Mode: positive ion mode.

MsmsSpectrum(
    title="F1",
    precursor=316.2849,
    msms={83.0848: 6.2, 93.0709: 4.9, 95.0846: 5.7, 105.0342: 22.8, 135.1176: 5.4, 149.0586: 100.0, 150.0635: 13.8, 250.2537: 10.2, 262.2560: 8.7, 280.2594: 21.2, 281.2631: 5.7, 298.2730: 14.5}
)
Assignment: Tentative composition C18H38NO3+. This scan alone may not settle the call. Elutes at 6.2 min.

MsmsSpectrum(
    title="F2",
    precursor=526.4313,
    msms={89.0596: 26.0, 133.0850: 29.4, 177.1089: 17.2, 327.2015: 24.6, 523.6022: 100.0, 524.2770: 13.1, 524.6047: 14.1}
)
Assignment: Composition C27H60NO8+; not identified further. This scan alone may not settle the call. Elutes at 8.2 min.

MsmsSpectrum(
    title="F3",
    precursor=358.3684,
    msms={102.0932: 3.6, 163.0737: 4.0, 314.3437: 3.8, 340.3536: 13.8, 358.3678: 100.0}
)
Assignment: Composition C22H48NO2+; not identified further. This scan alone may not settle the call. Elutes at 7.7 min.

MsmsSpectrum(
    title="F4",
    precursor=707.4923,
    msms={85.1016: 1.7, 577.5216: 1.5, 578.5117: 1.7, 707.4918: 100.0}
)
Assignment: Tentative composition C35H72NaO12+. Another ion of the same compound would help confirm this. Elutes at 8.1 min.

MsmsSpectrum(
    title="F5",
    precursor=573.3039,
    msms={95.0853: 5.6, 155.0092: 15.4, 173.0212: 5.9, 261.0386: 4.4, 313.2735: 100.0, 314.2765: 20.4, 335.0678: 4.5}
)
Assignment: Likely the lipid LPI 16:0 (C25H49O12P, [M+H]+). Elutes at 6.8 min.
Annotated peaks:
- m/z 95.0853 C7H11+
- m/z 173.0212 C3H10O6P+
- m/z 261.0386 C13H9O6+
- m/z 313.2735 C19H37O3+

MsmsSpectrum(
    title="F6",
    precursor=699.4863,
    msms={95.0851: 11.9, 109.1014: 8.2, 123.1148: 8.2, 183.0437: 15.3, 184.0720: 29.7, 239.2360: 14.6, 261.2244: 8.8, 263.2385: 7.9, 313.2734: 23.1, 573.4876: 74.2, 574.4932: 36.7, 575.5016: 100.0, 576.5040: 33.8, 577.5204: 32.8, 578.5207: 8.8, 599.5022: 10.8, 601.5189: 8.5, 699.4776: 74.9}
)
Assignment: Fragments with one fitting formula: 109.1014 C8H13+, 95.0851 C7H11+. Elutes at 9.5 min.

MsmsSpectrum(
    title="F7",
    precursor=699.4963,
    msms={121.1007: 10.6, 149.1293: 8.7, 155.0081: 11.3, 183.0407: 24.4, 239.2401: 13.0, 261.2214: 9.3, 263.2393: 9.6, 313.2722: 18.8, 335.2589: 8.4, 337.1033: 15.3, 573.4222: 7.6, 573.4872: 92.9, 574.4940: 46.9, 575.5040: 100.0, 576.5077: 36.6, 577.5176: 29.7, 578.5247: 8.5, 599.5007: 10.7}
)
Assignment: [M+H]+ of C39H71O8P; a weak lead is CCC=CCC=CCC=CCCCCCCCC(=O)OC(COC(=O)CCCCCCCCCCCCCCC)COP(=O)(O)OCC or something close to it. Class: Glycerophospholipids. Elutes at 9.3 min.
Annotated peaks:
- m/z 121.1007 C9H13+
- m/z 261.2214 C18H29O+
- m/z 335.2589 C21H35O3+
- m/z 573.4872 C37H65O4+
- m/z 574.4940 C37H66O4+•
- m/z 575.5040 C37H67O4+
- m/z 577.5176 C37H69O4+
Candidates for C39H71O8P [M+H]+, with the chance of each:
- 0.63 CCC=CCC=CCC=CCCCCCCCC(=O)OC(COC(=O)CCCCCCCCCCCCCCC)COP(=O)(O)OCC
- 0.37 something else

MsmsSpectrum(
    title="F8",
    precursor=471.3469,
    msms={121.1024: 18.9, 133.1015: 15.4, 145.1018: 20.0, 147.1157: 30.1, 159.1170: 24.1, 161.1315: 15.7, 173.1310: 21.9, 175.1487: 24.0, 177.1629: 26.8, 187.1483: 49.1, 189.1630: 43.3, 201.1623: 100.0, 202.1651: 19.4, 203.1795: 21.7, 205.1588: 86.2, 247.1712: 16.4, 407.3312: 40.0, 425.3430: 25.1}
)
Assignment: Composition C30H47O4+; not identified further. Class: Prenol lipids. Elutes at 6.3 min.
Annotated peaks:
- m/z 133.1015 C10H13+
- m/z 145.1018 C11H13+
- m/z 159.1170 C12H15+
- m/z 175.1487 C13H19+
- m/z 187.1483 C14H19+
- m/z 189.1630 C14H21+
- m/z 203.1795 C15H23+
- m/z 205.1588 C14H21O+
- m/z 407.3312 C29H43O+
- m/z 425.3430 C29H45O2+
Candidates, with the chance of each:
- 0.30 euscaphic acid, CC1CCC2(C(=O)O)CCC3(C)C(=CCC4C5(C)CC(O)C(O)C(C)(C)C5CCC43C)C2C1(C)O as [M+H-H2O]+
- 0.04 Goreishic acid I, CC1=C2C3=CCC4C5(C)CC(O)C(O)C(C)(C)C5CCC4(C)C3(C)CCC2(C(=O)O)CCC1C as [M+H]+
- 0.03 3-Oxopomolic acid, CC1CCC2(C(=O)O)CCC3(C)C(=CCC4C5(C)CCC(=O)C(C)(C)C5CCC43C)C2C1(C)O as [M+H]+
- 0.63 something else

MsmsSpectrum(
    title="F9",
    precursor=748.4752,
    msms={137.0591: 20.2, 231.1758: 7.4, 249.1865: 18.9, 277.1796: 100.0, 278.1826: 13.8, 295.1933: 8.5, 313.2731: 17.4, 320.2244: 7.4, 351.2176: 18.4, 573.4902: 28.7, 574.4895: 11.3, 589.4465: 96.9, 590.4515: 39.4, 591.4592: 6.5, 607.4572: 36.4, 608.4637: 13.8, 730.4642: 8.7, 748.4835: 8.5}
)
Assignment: Tentative composition C38H71NO11P+. Elutes at 8.3 min.
Annotated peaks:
- m/z 137.0591 C8H9O2+
- m/z 277.1796 C17H25O3+
- m/z 313.2731 C19H37O3+
- m/z 351.2176 C20H31O5+
- m/z 573.4902 C37H65O4+
- m/z 589.4465 C36H61O6+
- m/z 607.4572 C36H63O7+
- m/z 608.4637 C32H67NO7P+
- m/z 730.4642 C38H69NO10P+
- m/z 748.4835 precursor

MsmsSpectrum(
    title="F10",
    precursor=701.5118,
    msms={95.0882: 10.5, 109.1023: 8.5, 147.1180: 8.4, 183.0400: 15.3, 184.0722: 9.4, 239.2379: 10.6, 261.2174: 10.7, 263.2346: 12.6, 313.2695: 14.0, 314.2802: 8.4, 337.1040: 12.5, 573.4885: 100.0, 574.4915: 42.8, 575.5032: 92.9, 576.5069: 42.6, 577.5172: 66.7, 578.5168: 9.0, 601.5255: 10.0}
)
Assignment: [M+H]+ of C39H73O8P; probably 1-palmitoyl-2-linoleoyl-glycero-3-phosphoethanol, CCCCCC=CCC=CCCCCCCCC(=O)OC(COC(=O)CCCCCCCCCCCCCCC)COP(=O)(O)OCC or a near isomer. Class: Glycerophospholipids. Elutes at 9.3 min.
Annotated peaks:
- m/z 239.2379 C16H31O+
- m/z 337.1040 C13H22O8P+
- m/z 573.4885 C37H65O4+
- m/z 575.5032 C37H67O4+
Candidates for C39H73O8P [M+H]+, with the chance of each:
- 0.10 1-palmitoyl-2-linoleoyl-glycero-3-phosphoethanol, CCCCCC=CCC=CCCCCCCCC(=O)OC(COC(=O)CCCCCCCCCCCCCCC)COP(=O)(O)OCC
- 0.08 CCCCCC=CCC=CCCCCCCCC(=O)OCC(COP(=O)(O)OCC)OC(=O)CCCCCCCCCCCCCCC
- 0.07 CCCCCCCC=CCCCCCCCC(=O)OCC(COP(=O)(O)OCC)OC(=O)CCCCCCCC=CCCCCCCC
- 0.03 CCCCCC=CCCCCCCCC(=O)OCC(COP(=O)(O)OCC)OC(=O)CCCCCCCC=CCCCCCCCCC
- 0.72 something else

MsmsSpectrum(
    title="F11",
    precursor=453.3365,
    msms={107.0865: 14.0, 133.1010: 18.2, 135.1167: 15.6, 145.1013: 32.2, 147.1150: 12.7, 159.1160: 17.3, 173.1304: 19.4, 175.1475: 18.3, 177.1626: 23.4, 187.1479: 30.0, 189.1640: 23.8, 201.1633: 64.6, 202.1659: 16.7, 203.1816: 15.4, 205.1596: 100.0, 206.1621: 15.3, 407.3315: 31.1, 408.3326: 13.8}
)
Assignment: [M+H-H2O]+ of C30H46O4; a weak lead is C=C(C)C1CCC2(C(=O)O)CCC3(C)C(CCC4C5(C)CCC(=O)C(C)(C)C5C(O)CC43C)C12 or something close to it. Class: Prenol lipids. Elutes at 6.3 min.
Annotated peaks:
- m/z 107.0865 C8H11+
- m/z 133.1010 C10H13+
- m/z 135.1167 C10H15+
- m/z 145.1013 C11H13+
- m/z 159.1160 C12H15+
- m/z 175.1475 C13H19+
- m/z 187.1479 C14H19+
- m/z 189.1640 C14H21+
- m/z 201.1633 C15H21+
- m/z 205.1596 C14H21O+
- m/z 407.3315 C29H43O+
Candidates, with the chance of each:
- 0.33 C=C(C)C1CCC2(C(=O)O)CCC3(C)C(CCC4C5(C)CCC(=O)C(C)(C)C5C(O)CC43C)C12 as [M+H-H2O]+
- 0.04 CC(C)C1C2CC3(CCC4(C)C(=CCC5C6(C)CCC(=O)C(C)(C)C6CCC54C)C13)C(=O)O2 as [M+H]+
- 0.63 something else

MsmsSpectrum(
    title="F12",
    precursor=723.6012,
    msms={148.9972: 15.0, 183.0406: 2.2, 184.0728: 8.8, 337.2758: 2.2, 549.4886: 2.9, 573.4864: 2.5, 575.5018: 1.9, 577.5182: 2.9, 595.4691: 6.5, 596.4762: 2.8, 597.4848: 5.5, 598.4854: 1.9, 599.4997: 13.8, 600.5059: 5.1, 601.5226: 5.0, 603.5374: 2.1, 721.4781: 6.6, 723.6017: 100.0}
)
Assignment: Not annotated. Elutes at 9.6 min.

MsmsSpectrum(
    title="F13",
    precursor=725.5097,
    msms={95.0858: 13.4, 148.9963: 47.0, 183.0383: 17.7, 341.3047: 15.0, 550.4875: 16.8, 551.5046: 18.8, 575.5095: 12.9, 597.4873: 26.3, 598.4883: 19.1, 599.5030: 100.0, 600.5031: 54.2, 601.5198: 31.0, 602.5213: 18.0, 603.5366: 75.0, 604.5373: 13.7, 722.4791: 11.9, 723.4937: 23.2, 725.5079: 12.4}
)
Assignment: [M+H]+ of C41H73O8P; a weak lead is CCCCCC=CCC=CCCCCCCCC(=O)OCC(COP(=O)(O)OCC)OC(=O)CCCCCCCC=CCC=CCCCCC or something close to it. Elutes at 9.0 min.
Annotated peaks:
- m/z 95.0858 C7H11+
- m/z 341.3047 C21H41O3+
- m/z 551.5046 C35H67O4+
- m/z 599.5030 C39H67O4+
- m/z 601.5198 C39H69O4+
- m/z 603.5366 C39H71O4+
- m/z 725.5079 precursor
Candidates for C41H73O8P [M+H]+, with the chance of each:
- 0.51 CCCCCC=CCC=CCCCCCCCC(=O)OCC(COP(=O)(O)OCC)OC(=O)CCCCCCCC=CCC=CCCCCC
- 0.07 CCC=CCC=CCC=CCCCCCCCCCC(=O)OC(COC(=O)CCCCCCCC=CCCCCCC)COP(=O)(O)OCC
- 0.03 CCCCC=CCC=CCCCCCCCC(=O)OCC(COP(=O)(O)OCC)OC(=O)CCCCCCCC=CCC=CCCCCCC
- 0.39 something else

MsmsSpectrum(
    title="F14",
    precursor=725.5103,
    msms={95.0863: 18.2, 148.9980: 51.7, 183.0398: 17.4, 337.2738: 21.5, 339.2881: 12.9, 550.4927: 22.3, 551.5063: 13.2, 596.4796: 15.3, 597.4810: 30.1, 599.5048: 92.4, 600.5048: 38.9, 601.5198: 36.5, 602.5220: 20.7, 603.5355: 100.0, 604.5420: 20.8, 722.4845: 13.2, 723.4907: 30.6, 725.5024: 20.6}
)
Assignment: [M+H]+ of C41H73O8P; a weak lead is CCCCCC=CCC=CCCCCCCCC(=O)OCC(COP(=O)(O)OCC)OC(=O)CCCCCCCC=CCC=CCCCCC or something close to it. Elutes at 9.4 min.
Annotated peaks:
- m/z 95.0863 C7H11+
- m/z 337.2738 C21H37O3+
- m/z 599.5048 C39H67O4+
- m/z 601.5198 C39H69O4+
- m/z 603.5355 C39H71O4+
- m/z 604.5420 C39H72O4+•
Candidates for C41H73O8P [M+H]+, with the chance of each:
- 0.51 CCCCCC=CCC=CCCCCCCCC(=O)OCC(COP(=O)(O)OCC)OC(=O)CCCCCCCC=CCC=CCCCCC
- 0.07 CCC=CCC=CCC=CCCCCCCCCCC(=O)OC(COC(=O)CCCCCCCC=CCCCCCC)COP(=O)(O)OCC
- 0.03 CCCCC=CCC=CCCCCCCCC(=O)OCC(COP(=O)(O)OCC)OC(=O)CCCCCCCC=CCC=CCCCCCC
- 0.39 something else

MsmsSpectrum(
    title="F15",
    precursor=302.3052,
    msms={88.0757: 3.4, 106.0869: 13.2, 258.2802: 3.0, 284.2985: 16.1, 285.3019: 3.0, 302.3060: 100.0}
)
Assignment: Composition C18H40NO2+; not identified further. Elutes at 6.4 min.
Annotated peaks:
- m/z 258.2802 C16H36NO+
- m/z 302.3060 precursor

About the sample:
Source given for the study: food metagenome
Mass spectrometer: maXis
Study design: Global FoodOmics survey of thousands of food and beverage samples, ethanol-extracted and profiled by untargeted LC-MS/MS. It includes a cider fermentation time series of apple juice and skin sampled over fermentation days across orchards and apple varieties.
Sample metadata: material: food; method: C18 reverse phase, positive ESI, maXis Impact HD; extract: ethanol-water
Project: GFOP - Food - Plate1-26;28
Accession: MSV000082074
